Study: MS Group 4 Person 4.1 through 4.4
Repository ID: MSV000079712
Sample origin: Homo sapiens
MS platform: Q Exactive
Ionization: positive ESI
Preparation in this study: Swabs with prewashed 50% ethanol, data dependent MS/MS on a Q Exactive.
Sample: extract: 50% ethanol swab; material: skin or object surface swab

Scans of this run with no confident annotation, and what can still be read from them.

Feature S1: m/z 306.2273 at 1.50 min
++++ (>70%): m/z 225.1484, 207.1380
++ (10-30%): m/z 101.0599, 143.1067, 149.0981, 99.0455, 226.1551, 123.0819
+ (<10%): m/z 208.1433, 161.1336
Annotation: Tentative composition C15H32NO5+. This spectrum alone may not be enough to confirm it. Estimated probability 0.52.
Assigned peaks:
- 225.1484 = C13H21O3+ (C2H11NO2 lost)
- 207.1380 = C13H19O2+ (C2H13NO3 lost)
- 143.1067 = C8H15O2+
- 101.0599 = C5H9O2+

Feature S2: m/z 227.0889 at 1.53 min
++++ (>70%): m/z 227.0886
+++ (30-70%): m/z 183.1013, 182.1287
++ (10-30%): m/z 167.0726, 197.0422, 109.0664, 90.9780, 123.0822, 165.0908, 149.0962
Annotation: Unassigned.

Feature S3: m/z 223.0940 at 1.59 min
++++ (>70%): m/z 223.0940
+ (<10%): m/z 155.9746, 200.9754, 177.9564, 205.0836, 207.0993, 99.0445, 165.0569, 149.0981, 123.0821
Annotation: The ion is C10H16NaO4+. This scan alone may not settle the call.

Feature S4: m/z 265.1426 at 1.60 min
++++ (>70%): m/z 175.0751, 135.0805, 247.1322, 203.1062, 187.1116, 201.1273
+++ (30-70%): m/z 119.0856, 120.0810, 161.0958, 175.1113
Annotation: Neutral losses: H2O to 247.1322, CH2O2 + H2O to 201.1273, C6H10O4 to 119.0856. Candidate ion formulas, none certain: C15H21O4+ (95% of fragment height). If C15H21O4+: main product ions: 247.1322 C15H19O3+, 203.1062 C13H15O2+, 201.1273 C14H17O+, 187.1116 C13H15O+, 175.1113 C12H15O+, 175.0751 C11H11O2+, 161.0958 C11H13O+, 135.0805 C9H11O+, 119.0856 C9H11+. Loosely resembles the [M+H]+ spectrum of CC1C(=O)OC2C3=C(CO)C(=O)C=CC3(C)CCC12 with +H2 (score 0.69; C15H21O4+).

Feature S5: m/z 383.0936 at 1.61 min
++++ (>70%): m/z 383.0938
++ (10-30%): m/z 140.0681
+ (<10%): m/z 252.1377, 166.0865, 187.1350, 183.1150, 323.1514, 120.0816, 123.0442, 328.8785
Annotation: Low-mass fragments fit 123.0442 C7H7O2+.

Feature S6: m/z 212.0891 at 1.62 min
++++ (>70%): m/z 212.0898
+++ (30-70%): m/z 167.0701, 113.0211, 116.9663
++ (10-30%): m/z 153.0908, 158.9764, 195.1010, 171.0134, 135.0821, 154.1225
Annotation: The ion is C8H15NNaO4+. This ion alone may not settle the call. Much of the strong signal is not assigned to this ion.

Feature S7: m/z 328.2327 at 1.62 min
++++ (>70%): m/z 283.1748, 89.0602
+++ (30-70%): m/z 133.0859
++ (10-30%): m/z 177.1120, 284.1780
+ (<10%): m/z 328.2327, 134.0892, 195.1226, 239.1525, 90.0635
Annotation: [M+NH4]+ of C14H30O7; best candidate, uncertain: CCOCCOCCOCCOCCOCCOCCO. Class: Organooxygen compounds. Estimated probability 0.62.
Assigned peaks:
- 328.2327 = C14H34NO7+ precursor
- 283.1748 = C12H27O7+ (C2H7N lost)
- 195.1226 = C8H19O5+
- 177.1120 = C8H17O4+
- 133.0859 = C6H13O3+
- 89.0602 = C4H9O2+
Ranked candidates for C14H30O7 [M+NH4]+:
- CCOCCOCCOCCOCCOCCOCCO, p=62%
- not listed, p=38%

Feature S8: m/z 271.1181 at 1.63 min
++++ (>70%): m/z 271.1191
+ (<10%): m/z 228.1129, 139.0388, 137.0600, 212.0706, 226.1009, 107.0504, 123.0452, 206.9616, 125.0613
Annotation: Neutral losses: HNCO to 228.1129, C6H10O4 to 125.0613. Low-mass fragments fit 139.0388 C7H7O3+, 137.0600 C8H9O2+.

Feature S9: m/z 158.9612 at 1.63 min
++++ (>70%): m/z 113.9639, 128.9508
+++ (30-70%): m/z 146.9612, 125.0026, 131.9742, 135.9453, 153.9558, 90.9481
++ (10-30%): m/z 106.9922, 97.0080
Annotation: Likely inorganic or metal-containing ion. Estimated probability 0.80.

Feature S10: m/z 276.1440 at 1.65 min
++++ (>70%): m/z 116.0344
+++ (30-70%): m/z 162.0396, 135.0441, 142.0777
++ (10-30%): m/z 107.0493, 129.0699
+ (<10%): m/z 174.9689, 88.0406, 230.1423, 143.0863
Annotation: Tentative composition C12H22NO6+. Estimated probability 0.69.
Assigned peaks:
- 162.0396 = C5H8NO5+
- 143.0863 = C11H11+
- 142.0777 = C11H10+•
- 135.0441 = C8H7O2+
- 129.0699 = C10H9+
- 116.0344 = C4H6NO3+
- 107.0493 = C7H7O+

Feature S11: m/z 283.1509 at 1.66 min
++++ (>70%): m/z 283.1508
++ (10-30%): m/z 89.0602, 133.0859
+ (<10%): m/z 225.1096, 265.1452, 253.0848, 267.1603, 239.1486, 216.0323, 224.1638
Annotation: Tentative composition C13H24NaO5+. Estimated probability 0.53.
Assigned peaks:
- 283.1508 = C13H24NaO5+ precursor
- 225.1096 = C10H18NaO4+ (C3H6O lost)
- 133.0859 = C6H13O3+
- 89.0602 = C4H9O2+

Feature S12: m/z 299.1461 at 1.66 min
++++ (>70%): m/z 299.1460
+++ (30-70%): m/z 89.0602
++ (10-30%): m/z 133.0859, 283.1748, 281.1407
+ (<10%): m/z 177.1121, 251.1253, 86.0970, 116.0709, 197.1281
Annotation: Low-mass fragments fit 133.0859 C6H13O3+, 116.0709 C5H10NO2+, 89.0602 C4H9O2+, 86.0970 C5H12N+.

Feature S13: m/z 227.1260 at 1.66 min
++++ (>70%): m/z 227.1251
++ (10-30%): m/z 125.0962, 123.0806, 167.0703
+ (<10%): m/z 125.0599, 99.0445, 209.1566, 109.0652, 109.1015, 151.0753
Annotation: Low-mass fragments fit 125.0962 C8H13O+, 123.0806 C8H11O+.

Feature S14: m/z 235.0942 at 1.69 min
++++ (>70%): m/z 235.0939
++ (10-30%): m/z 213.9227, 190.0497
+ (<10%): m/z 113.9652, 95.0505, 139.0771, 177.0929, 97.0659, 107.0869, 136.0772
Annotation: The ion is C11H16NaO4+. This ion alone may not settle the call.

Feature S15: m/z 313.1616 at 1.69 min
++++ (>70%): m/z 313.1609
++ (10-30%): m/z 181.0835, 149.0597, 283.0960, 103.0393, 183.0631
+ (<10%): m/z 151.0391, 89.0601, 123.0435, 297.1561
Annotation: Tentative composition C14H26NaO6+. This spectrum alone may not be enough to confirm it. Estimated probability 0.67.
Assigned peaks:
- 313.1609 = C14H26NaO6+ precursor
- 183.0631 = C7H12NaO4+
- 181.0835 = C8H14NaO3+
- 151.0391 = C8H7O3+
- 149.0597 = C9H9O2+
- 123.0435 = C7H7O2+
- 103.0393 = C4H7O3+
- 89.0601 = C4H9O2+

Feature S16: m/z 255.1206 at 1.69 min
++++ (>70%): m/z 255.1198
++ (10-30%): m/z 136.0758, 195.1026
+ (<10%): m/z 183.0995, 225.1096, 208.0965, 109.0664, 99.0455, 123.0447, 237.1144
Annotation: Tentative composition C11H20NaO5+. This ion alone may not settle the call.

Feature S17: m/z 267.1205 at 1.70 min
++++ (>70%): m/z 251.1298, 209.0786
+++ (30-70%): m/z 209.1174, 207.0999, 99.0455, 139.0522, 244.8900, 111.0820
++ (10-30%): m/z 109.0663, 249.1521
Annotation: Neutral losses: C2H4O2 to 207.0999.

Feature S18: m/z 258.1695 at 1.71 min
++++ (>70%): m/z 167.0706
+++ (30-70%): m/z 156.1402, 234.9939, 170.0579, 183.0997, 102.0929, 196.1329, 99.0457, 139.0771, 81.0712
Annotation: The ion is C13H24NO4+. This scan alone may not settle the call.

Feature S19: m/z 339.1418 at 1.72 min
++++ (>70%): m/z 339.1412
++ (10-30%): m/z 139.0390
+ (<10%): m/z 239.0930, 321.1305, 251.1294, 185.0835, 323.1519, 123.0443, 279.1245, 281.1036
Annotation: Tentative composition C15H24NaO7+. This spectrum alone may not be enough to confirm it.

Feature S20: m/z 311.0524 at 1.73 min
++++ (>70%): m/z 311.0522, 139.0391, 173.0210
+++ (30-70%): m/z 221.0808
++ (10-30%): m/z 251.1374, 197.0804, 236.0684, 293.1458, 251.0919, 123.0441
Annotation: C15H12NaO6+; most likely C15H12O6 as [M+Na]+. No structure assigned. This ion alone may not settle the call. Estimated probability 0.75.
Assigned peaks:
- 311.0522 = C15H12NaO6+ precursor
- 173.0210 = C8H6NaO3+
- 139.0391 = C7H7O3+
- 123.0441 = C7H7O2+

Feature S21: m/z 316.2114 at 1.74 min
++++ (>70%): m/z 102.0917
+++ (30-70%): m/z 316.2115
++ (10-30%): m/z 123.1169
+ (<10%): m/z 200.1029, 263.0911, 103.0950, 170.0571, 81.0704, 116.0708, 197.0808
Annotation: C16H30NO5+; most likely C16H29NO5 as [M+H]+. No structure assigned. Estimated probability 0.84.
Assigned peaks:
- 316.2115 = C16H30NO5+ precursor
- 123.1169 = C9H15+
- 116.0708 = C5H10NO2+
- 102.0917 = C5H12NO+
- 81.0704 = C6H9+
Ranked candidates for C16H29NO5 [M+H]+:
- COC(=O)CCC(=O)OCCN1C(C)(C)CC(O)CC1(C)C, p=13%
- not listed, p=87%

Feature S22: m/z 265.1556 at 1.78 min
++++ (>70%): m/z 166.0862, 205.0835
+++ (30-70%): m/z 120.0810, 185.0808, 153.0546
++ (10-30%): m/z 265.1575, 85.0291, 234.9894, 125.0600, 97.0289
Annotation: Tentative composition C14H21N2O3+. This scan alone may not settle the call. Estimated probability 0.74.
Assigned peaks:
- 265.1575 = C14H21N2O3+ precursor
- 166.0862 = C9H12NO2+ (C5H9NO lost)
- 153.0546 = C8H9O3+
- 125.0600 = C7H9O2+
- 120.0810 = C8H10N+
- 97.0289 = C5H5O2+
- 85.0291 = C4H5O2+

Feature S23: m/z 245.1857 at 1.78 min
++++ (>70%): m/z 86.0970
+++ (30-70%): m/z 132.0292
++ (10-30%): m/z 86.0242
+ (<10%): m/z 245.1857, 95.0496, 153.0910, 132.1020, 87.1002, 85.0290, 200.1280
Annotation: Tentatively Leucylleucine, CC(C)CC(N)C(=O)NC(CC(C)C)C(=O)O or a related isomer (C12H24N2O3, [M+H]+). Class: Carboxylic acids and derivatives. Estimated probability 0.51.
Assigned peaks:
- 245.1857 = C12H25N2O3+ precursor
- 200.1280 = C10H18NO3+ (C2H7N lost)
- 153.0910 = C9H13O2+ (C3H12N2O lost)
- 132.1020 = C6H14NO2+
- 95.0496 = C6H7O+
- 86.0970 = C5H12N+
- 86.0242 = C3H4NO2+
- 85.0290 = C4H5O2+
Ranked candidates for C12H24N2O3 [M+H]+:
- Leucylleucine, CC(C)CC(N)C(=O)NC(CC(C)C)C(=O)O, p=51%
- H-Leu-Ile-OH, CCC(C)C(NC(=O)C(N)CC(C)C)C(=O)O, p=5%
- H-Ile-Leu-OH, CCC(C)C(N)C(=O)NC(CC(C)C)C(=O)O, p=4%
- Isoleucylisoleucine, CCC(C)C(N)C(=O)NC(C(=O)O)C(C)CC, p=3%
- not listed, p=37%

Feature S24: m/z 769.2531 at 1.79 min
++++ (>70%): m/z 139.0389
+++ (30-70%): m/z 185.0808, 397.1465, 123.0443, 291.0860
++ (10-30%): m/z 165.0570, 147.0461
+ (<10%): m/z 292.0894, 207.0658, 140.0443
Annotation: Tentative composition C35H45O19+. Estimated probability 0.67.
Assigned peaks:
- 291.0860 = C15H15O6+
- 207.0658 = C11H11O4+
- 185.0808 = C9H13O4+
- 139.0389 = C7H7O3+
- 123.0443 = C7H7O2+

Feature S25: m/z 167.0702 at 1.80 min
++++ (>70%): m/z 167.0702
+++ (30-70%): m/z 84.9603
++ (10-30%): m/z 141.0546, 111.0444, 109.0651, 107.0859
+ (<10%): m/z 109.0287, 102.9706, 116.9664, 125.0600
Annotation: The ion is C9H11O3+. Estimated probability 1.00.
Assigned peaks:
- 167.0702 = C9H11O3+ precursor
- 141.0546 = C7H9O3+ (C2H2 lost)
- 125.0600 = C7H9O2+ (C2H2O lost)
- 111.0444 = C6H7O2+ (C3H4O lost)
- 109.0651 = C7H9O+ (C2H2O2 lost)
- 109.0287 = C6H5O2+ (C3H6O lost)

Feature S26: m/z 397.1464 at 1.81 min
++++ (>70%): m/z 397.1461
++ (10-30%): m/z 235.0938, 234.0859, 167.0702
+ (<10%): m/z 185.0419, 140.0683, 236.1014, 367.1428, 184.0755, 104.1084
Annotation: Tentatively Dihydrosyringin, COc1cc(CCCO)cc(OC)c1OC1OC(CO)C(O)C(O)C1O or a related isomer (C17H26O9, [M+Na]+). Estimated probability 0.51.
Assigned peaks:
- 397.1461 = C17H26NaO9+ precursor
- 235.0938 = C11H16NaO4+
- 234.0859 = C11H15NaO4+•
- 185.0419 = C6H10NaO5+
- 167.0702 = C9H11O3+
Ranked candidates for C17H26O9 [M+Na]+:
- Dihydrosyringin, COc1cc(CCCO)cc(OC)c1OC1OC(CO)C(O)C(O)C1O, p=41%
- not listed, p=59%

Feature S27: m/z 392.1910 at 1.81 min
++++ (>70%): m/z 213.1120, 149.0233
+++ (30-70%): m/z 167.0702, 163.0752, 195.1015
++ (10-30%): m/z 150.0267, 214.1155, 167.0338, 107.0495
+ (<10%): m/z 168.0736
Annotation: Tentatively Dihydrosyringin, COc1cc(CCCO)cc(OC)c1OC1OC(CO)C(O)C(O)C1O or a related isomer (C17H26O9, [M+NH4]+). Class: Organooxygen compounds. Estimated probability 0.62.
Assigned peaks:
- 213.1120 = C11H17O4+
- 195.1015 = C11H15O3+
- 167.0702 = C9H11O3+
- 167.0338 = C8H7O4+
- 163.0752 = C10H11O2+
- 149.0233 = C8H5O3+
- 107.0495 = C7H7O+
Ranked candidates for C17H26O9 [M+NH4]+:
- Dihydrosyringin, COc1cc(CCCO)cc(OC)c1OC1OC(CO)C(O)C(O)C1O, p=62%
- not listed, p=38%

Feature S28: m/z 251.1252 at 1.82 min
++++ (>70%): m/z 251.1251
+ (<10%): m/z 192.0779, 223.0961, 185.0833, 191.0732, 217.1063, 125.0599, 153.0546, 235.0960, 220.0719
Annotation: Low-mass fragments fit 125.0599 C7H9O2+.

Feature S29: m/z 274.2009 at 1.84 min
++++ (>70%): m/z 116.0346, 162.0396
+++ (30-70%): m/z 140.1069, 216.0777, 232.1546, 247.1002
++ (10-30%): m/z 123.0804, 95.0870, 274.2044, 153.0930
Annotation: Tentative composition C14H28NO4+. This scan alone may not settle the call.

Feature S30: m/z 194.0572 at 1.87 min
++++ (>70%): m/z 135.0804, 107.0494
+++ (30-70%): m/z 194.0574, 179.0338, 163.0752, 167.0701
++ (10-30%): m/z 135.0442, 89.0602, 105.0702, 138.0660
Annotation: Low-mass fragments fit 138.0660 C6H8N3O+, 89.0602 C4H9O2+.

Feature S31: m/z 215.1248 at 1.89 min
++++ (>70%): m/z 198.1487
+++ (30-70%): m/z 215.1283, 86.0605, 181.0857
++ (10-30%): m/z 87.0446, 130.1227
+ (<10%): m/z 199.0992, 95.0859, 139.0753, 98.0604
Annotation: Unassigned.

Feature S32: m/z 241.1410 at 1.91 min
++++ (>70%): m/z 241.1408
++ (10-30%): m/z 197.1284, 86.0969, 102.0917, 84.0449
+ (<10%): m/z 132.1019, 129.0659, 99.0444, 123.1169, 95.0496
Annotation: Low-mass fragments fit 132.1019 C6H14NO2+, 102.0917 C5H12NO+, 86.0969 C5H12N+.

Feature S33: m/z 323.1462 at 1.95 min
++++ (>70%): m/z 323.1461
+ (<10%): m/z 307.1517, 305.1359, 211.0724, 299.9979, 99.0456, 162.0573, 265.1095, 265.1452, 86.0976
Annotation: Neutral losses: H2O to 305.1359.

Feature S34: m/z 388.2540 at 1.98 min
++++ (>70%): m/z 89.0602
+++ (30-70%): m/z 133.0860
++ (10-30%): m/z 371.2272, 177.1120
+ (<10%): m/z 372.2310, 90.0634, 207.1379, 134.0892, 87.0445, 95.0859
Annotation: [M+NH4]+ of C16H34O9, probably Octaethylene glycol, OCCOCCOCCOCCOCCOCCOCCOCCO. Estimated probability 0.89.
Assigned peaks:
- 371.2272 = C16H35O9+ (NH3 lost)
- 207.1379 = C13H19O2+
- 177.1120 = C8H17O4+ from *CCOCCOCCOCCO
- 133.0860 = C6H13O3+ from *CCOCCOCCO
- 89.0602 = C4H9O2+ from *CCOCCO
Ranked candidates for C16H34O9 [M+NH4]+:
- Octaethylene glycol, OCCOCCOCCOCCOCCOCCOCCOCCO, p=89%
- not listed, p=11%
